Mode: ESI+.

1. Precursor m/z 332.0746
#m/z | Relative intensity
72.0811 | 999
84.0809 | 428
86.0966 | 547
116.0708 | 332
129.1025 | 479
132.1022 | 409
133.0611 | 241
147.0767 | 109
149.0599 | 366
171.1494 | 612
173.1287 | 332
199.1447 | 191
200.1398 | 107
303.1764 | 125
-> [M+K]+ of C11H19NO8; a weak lead is N-Acetylmuramic Acid, CC(=O)NC1C(O)OC(CO)C(O)C1OC(C)C(=O)O or something close to it. Another ion of the same compound would help confirm this. Elutes at 0.4 min.
Peak assignments: 72.0811: C4H10N+; 84.0809: C5H10N+; 86.0966: C5H12N+; 116.0708: C5H10NO2+; 132.1022: C6H14NO2+; 149.0599: C9H9O2+

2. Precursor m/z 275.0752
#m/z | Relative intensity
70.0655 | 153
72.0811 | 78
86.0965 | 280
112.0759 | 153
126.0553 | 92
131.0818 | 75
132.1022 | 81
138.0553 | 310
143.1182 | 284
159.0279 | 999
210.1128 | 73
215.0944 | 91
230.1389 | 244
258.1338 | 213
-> Tentatively Deoxyinosine, O=c1[nH]cnc2c1ncn2C1CC(O)C(CO)O1 (C10H12N4O4, [M+Na]+). Likely class: Purine nucleosides. Elutes at 0.4 min.
Peak assignments: 70.0655: C4H8N+; 72.0811: C4H10N+; 112.0759: C6H10NO+; 126.0553: C6H8NO2+; 138.0553: C7H8NO2+; 159.0279: C5H4N4NaO+
Chance of each structure for C10H12N4O4 [M+Na]+: Deoxyinosine, O=c1[nH]cnc2c1ncn2C1CC(O)C(CO)O1 (0.69); none of these (0.31)

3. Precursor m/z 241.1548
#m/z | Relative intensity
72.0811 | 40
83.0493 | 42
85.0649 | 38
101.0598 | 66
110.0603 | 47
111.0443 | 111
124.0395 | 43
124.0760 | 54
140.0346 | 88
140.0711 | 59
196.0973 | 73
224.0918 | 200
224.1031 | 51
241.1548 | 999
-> The ion is C12H21N2O3+. This scan alone may not settle the call. Elutes at 0.4 min.
Peak assignments: 72.0811: C4H10N+; 83.0493: C5H7O+; 85.0649: C5H9O+; 101.0598: C5H9O2+; 110.0603: C6H8NO+; 111.0443: C6H7O2+; 124.0395: C6H6NO2+; 124.0760: C7H10NO+; 140.0346: C6H6NO3+; 140.0711: C7H10NO2+; 196.0973: C10H14NO3+ (loss of C2H7N); 241.1548: C12H21N2O3+ (precursor)

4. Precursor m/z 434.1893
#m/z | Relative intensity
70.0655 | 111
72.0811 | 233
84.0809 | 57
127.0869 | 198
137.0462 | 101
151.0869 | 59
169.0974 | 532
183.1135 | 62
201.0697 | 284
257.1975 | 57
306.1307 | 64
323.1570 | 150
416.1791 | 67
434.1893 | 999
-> C17H32N5O4S2+; most likely C17H31N5O4S2 as [M+H]+. No structure assigned. Elutes at 0.4 min.
Peak assignments: 70.0655: C4H8N+; 72.0811: C4H10N+; 84.0809: C5H10N+; 127.0869: C6H11N2O+; 151.0869: C8H11N2O+; 169.0974: C8H13N2O2+; 183.1135: C9H15N2O2+; 257.1975: C12H25N4O2+; 306.1307: C12H24N3O2S2+; 323.1570: C12H27N4O2S2+; 416.1791: C17H30N5O3S2+ (loss of H2O); 434.1893: C17H32N5O4S2+ (precursor)

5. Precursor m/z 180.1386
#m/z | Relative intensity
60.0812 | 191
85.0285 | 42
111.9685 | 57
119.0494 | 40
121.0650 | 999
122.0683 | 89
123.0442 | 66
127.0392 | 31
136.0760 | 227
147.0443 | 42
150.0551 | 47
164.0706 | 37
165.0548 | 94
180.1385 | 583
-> [M]+ of C11H18NO, probably Candicine, C[N+](C)(C)CCc1ccc(O)cc1. Likely class: Benzene and substituted derivatives. Elutes at 0.4 min.
Peak assignments: 60.0812: C3H10N+ protonated trimethylamine; 121.0650: C8H9O+ (piece *CCc1ccc(O)cc1); 136.0760: C8H10NO+ (loss of C3H8); 180.1385: C11H18NO+ (precursor)
Chance of each structure for C11H18NO [M]+: Candicine, C[N+](C)(C)CCc1ccc(O)cc1 (0.80); none of these (0.20)

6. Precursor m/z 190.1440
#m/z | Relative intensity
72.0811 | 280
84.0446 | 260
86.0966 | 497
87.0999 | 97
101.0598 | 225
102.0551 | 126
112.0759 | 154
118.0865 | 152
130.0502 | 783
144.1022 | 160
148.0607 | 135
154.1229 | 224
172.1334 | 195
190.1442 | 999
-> C9H20NO3+; most likely C9H19NO3 as [M+H]+. No structure assigned. Elutes at 0.4 min.
Peak assignments: 72.0811: C4H10N+; 84.0446: C4H6NO+; 86.0966: C5H12N+; 101.0598: C5H9O2+ (loss of C4H11NO); 102.0551: C4H8NO2+ (loss of C5H12O); 112.0759: C6H10NO+ (loss of C3H10O2); 118.0865: C5H12NO2+ (loss of C4H8O); 144.1022: C7H14NO2+ (loss of C2H6O); 154.1229: C9H16NO+ (loss of 2 H2O); 172.1334: C9H18NO2+ (loss of H2O); 190.1442: C9H20NO3+ (precursor)
Chance of each structure for C9H19NO3 [M+H]+: CC(O)C(C)NCCCCC(=O)O (in silico) (0.08); 5-(4-hydroxybutylamino)pentanoic acid, O=C(O)CCCCNCCCCO (0.07); none of these (0.85)

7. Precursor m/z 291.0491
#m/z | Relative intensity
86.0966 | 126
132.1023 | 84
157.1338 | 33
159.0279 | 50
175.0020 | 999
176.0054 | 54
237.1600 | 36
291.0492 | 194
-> [M+K]+ of C10H12N4O4; a weak lead is Deoxyinosine, O=c1[nH]cnc2c1ncn2C1CC(O)C(CO)O1 or something close to it. Another ion of the same compound would help confirm this. Elutes at 0.4 min.

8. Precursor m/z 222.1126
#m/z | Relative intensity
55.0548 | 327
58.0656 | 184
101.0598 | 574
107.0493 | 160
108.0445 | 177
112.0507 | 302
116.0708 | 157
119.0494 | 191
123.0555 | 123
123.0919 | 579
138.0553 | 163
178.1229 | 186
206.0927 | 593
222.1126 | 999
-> C12H16NO3+; most likely C12H15NO3 as [M+H]+. No structure assigned. Elutes at 0.5 min.
Peak assignments: 55.0548: C4H7+; 58.0656: C3H8N+; 101.0598: C5H9O2+; 107.0493: C7H7O+; 108.0445: C6H6NO+; 116.0708: C5H10NO2+; 119.0494: C8H7O+; 138.0553: C7H8NO2+ (loss of C5H8O); 178.1229: C11H16NO+ (loss of CO2); 222.1126: C12H16NO3+ (precursor)
Chance of each structure for C12H15NO3 [M+H]+: 2-[(2-hydroxyphenyl)methylideneamino]-3-methylbutanoic acid, CC(C)C(N=Cc1ccccc1O)C(=O)O (0.11); none of these (0.89)

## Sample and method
Source: Homo sapiens
Instrument: Q Exactive
Study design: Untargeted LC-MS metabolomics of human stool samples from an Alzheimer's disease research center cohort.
This injection: material: stool
Dataset: U19 Stanford ADRC Samples
Repository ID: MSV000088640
